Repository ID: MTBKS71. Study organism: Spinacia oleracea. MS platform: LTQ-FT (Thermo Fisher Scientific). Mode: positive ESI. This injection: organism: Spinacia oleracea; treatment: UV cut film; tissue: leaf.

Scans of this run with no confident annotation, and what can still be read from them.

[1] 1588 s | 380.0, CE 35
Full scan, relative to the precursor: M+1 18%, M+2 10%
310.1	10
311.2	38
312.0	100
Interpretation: Reads as inorganic or metal-containing ion. This scan alone may not settle the call. Confidence 0.78.

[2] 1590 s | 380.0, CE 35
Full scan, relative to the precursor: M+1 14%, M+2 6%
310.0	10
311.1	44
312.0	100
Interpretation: Reads as inorganic or metal-containing ion. This scan alone may not settle the call. Confidence 0.78.

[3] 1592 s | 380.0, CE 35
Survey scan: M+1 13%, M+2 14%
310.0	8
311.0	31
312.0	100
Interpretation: Reads as inorganic or metal-containing ion. This scan alone may not settle the call. Confidence 0.78.

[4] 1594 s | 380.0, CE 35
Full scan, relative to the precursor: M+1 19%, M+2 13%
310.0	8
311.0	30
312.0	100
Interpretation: Reads as inorganic or metal-containing ion. This scan alone may not settle the call. Confidence 0.78.

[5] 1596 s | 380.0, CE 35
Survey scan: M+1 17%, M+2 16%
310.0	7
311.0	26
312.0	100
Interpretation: Reads as inorganic or metal-containing ion. This scan alone may not settle the call. Confidence 0.78.

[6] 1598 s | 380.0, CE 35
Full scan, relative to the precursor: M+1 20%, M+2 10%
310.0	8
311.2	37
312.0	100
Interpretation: Reads as inorganic or metal-containing ion. This scan alone may not settle the call. Confidence 0.78.

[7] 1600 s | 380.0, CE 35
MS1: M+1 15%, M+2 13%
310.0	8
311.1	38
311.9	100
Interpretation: Reads as inorganic or metal-containing ion. This scan alone may not settle the call. Confidence 0.78.

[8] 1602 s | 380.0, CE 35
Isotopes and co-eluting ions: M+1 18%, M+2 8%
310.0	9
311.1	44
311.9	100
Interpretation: Reads as inorganic or metal-containing ion. This scan alone may not settle the call. Confidence 0.78.

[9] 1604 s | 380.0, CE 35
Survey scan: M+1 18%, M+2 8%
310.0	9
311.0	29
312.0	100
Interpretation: Reads as inorganic or metal-containing ion. This scan alone may not settle the call. Confidence 0.78.

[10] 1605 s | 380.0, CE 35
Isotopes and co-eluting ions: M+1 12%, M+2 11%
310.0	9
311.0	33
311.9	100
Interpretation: Reads as inorganic or metal-containing ion. This scan alone may not settle the call. Confidence 0.78.

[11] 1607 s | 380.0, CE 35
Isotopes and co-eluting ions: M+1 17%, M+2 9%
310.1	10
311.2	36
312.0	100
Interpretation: Reads as inorganic or metal-containing ion. This scan alone may not settle the call. Confidence 0.78.

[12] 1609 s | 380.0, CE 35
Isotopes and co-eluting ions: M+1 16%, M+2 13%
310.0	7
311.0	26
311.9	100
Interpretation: Reads as inorganic or metal-containing ion. Confidence 0.80.

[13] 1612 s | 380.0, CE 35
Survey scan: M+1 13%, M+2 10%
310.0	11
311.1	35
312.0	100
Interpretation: Reads as inorganic or metal-containing ion. This scan alone may not settle the call. Confidence 0.78.

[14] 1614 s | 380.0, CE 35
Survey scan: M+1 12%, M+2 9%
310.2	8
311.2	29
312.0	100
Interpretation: Reads as inorganic or metal-containing ion. This scan alone may not settle the call. Confidence 0.78.

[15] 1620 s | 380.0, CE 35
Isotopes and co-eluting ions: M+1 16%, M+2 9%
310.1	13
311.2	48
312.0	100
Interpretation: Reads as inorganic or metal-containing ion. This scan alone may not settle the call. Confidence 0.78.

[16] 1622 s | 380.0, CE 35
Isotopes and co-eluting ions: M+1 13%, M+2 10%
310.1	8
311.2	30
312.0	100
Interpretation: Reads as inorganic or metal-containing ion. This scan alone may not settle the call. Confidence 0.78.

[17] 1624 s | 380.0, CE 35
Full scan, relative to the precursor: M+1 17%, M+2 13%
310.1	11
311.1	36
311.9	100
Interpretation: Reads as inorganic or metal-containing ion. This scan alone may not settle the call. Confidence 0.78.

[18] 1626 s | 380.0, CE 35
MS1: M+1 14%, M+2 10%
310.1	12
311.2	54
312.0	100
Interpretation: Reads as inorganic or metal-containing ion. This scan alone may not settle the call. Confidence 0.78.

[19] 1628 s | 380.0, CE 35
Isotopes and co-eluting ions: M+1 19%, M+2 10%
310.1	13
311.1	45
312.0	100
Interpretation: Reads as inorganic or metal-containing ion. This scan alone may not settle the call. Confidence 0.78.

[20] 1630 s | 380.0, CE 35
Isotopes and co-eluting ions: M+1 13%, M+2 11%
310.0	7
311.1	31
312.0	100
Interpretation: Reads as inorganic or metal-containing ion. Confidence 0.80.

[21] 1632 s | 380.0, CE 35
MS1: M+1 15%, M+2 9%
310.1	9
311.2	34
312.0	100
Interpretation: Reads as inorganic or metal-containing ion. This scan alone may not settle the call. Confidence 0.78.

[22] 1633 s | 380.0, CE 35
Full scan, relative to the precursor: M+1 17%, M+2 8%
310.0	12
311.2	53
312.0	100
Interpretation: Reads as inorganic or metal-containing ion. This scan alone may not settle the call. Confidence 0.78.

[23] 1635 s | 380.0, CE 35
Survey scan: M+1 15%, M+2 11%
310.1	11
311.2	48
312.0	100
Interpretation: Reads as inorganic or metal-containing ion. This scan alone may not settle the call. Confidence 0.78.

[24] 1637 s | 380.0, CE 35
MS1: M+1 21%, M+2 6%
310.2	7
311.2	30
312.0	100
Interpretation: Reads as inorganic or metal-containing ion. This scan alone may not settle the call. Confidence 0.78.

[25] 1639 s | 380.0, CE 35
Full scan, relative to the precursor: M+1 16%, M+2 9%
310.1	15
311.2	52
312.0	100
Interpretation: Reads as inorganic or metal-containing ion. This scan alone may not settle the call. Confidence 0.78.

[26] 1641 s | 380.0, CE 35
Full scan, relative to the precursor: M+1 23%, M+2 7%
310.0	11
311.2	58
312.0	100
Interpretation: Reads as inorganic or metal-containing ion. This scan alone may not settle the call. Confidence 0.78.

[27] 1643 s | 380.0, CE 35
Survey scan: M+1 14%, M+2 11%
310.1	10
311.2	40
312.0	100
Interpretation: Reads as inorganic or metal-containing ion. This scan alone may not settle the call. Confidence 0.78.

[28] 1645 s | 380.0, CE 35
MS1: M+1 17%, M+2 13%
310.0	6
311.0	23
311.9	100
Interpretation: Reads as inorganic or metal-containing ion. This scan alone may not settle the call. Confidence 0.78.

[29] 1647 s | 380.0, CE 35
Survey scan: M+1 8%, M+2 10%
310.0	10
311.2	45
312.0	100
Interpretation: Reads as inorganic or metal-containing ion. This scan alone may not settle the call. Confidence 0.78.

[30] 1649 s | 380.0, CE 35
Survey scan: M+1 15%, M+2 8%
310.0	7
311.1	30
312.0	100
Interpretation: Reads as inorganic or metal-containing ion. This scan alone may not settle the call. Confidence 0.78.

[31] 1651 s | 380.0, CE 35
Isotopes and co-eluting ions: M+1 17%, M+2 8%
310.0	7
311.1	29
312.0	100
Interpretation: Reads as inorganic or metal-containing ion. This scan alone may not settle the call. Confidence 0.78.

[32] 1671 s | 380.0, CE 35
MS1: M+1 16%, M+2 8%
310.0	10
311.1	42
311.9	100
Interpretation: Reads as inorganic or metal-containing ion. This scan alone may not settle the call. Confidence 0.78.

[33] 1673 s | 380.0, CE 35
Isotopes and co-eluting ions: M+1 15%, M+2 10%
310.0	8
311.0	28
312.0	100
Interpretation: Reads as inorganic or metal-containing ion. This scan alone may not settle the call. Confidence 0.78.

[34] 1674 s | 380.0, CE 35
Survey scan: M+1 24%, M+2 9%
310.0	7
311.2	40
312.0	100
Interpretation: Reads as inorganic or metal-containing ion. This scan alone may not settle the call. Confidence 0.78.
